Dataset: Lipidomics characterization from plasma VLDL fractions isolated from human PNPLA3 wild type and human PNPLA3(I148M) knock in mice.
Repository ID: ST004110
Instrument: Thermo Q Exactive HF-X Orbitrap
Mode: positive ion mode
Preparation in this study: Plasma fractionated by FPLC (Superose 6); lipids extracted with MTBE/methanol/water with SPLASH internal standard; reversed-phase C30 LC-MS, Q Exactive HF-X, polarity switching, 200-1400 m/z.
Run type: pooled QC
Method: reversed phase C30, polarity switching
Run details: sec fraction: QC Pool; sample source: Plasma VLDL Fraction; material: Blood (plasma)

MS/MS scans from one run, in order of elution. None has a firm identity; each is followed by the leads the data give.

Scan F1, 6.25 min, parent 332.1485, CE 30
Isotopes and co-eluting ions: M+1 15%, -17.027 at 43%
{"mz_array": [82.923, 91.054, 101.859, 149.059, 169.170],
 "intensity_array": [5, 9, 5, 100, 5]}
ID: Ion formula probably C18H22NO5+.
Peak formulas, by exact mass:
  149.059 = C9H9O2+
  91.054 = C7H7+

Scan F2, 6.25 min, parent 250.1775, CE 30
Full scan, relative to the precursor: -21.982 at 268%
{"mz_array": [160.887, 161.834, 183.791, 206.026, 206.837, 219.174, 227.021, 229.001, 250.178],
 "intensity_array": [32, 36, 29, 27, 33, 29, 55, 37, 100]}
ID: Composition C13H25NNaO2+; not identified further. Another ion of the same compound would help confirm this. Much of the strong signal is not assigned to this ion.

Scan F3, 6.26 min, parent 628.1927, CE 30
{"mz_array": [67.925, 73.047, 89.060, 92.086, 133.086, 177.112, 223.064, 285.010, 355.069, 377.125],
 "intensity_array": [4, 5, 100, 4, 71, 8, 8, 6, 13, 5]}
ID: By mass alone: 133.086 C6H13O3+, 89.060 C4H9O2+. Possible markers: 133.086 (polyethylene glycol unit), 89.060 (polyethylene glycol unit). The spectrum may be mixed.

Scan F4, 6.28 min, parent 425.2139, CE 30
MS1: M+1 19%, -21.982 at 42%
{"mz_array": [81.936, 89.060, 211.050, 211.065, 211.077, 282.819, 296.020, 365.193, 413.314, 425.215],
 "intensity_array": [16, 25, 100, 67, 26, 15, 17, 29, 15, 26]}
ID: Precursor loses C2H4O2 to 365.193. By mass alone: 89.060 C4H9O2+. Possible markers: 89.060 (polyethylene glycol unit).

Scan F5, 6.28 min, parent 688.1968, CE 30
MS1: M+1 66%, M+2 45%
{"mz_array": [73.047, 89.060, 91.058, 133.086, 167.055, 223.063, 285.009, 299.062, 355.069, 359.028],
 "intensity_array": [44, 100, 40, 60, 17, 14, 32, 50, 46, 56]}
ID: By mass alone: 133.086 C6H13O3+, 89.060 C4H9O2+. Possible markers: 133.086 (polyethylene glycol unit), 89.060 (polyethylene glycol unit).

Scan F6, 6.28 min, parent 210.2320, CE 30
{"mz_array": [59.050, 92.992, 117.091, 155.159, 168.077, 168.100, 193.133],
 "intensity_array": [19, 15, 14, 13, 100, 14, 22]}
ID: No annotation. The spectrum may be mixed.

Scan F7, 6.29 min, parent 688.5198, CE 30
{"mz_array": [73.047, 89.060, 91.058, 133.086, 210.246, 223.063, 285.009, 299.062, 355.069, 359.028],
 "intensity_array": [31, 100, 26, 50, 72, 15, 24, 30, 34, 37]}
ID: Ion formula probably C34H74NO12+. The spectrum may be mixed.

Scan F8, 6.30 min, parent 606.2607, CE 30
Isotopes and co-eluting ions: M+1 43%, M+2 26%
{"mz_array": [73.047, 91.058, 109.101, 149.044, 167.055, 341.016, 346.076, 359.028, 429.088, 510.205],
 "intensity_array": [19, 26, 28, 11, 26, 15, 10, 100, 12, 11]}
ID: By mass alone: 149.044 C5H9O5+, 109.101 C8H13+.

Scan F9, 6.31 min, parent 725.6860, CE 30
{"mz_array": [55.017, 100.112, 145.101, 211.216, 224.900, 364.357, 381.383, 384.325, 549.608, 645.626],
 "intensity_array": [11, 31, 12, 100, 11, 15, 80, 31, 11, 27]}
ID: By mass alone: 145.101 C11H13+, 100.112 C6H14N+. The spectrum may be mixed.

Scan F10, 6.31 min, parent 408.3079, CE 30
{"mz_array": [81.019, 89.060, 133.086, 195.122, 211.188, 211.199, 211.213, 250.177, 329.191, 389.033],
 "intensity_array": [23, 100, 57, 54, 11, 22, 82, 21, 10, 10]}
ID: By mass alone: 133.086 C6H13O3+, 89.060 C4H9O2+. Possible markers: 133.086 (polyethylene glycol unit), 89.060 (polyethylene glycol unit). The spectrum may be mixed.

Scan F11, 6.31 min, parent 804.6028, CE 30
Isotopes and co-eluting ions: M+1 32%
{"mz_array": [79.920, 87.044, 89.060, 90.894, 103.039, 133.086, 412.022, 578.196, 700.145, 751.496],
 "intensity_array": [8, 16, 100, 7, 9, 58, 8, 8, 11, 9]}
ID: By mass alone: 133.086 C6H13O3+, 103.039 C4H7O3+, 89.060 C4H9O2+, 87.044 C4H7O2+. Possible markers: 133.086 (polyethylene glycol unit), 89.060 (polyethylene glycol unit).

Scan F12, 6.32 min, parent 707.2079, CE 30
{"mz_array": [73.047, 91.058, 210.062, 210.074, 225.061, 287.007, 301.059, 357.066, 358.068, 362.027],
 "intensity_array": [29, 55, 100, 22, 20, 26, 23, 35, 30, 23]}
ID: Not annotated. The spectrum may be mixed.

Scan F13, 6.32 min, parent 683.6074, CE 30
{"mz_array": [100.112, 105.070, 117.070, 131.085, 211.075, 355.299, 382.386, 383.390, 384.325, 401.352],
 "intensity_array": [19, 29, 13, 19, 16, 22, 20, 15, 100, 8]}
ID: By mass alone: 131.085 C10H11+, 117.070 C9H9+, 105.070 C8H9+, 100.112 C6H14N+. The spectrum may be mixed.

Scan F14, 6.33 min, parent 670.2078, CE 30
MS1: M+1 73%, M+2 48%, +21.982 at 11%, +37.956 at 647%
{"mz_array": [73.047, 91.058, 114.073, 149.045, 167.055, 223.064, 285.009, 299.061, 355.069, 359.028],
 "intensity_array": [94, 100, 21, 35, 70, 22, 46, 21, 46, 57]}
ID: By mass alone: 149.045 C5H9O5+.

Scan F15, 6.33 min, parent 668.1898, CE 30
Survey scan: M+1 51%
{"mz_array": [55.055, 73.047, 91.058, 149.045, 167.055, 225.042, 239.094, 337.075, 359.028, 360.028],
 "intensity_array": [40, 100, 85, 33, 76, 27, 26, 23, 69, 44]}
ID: By mass alone: 149.045 C5H9O5+, 55.055 C4H7+.
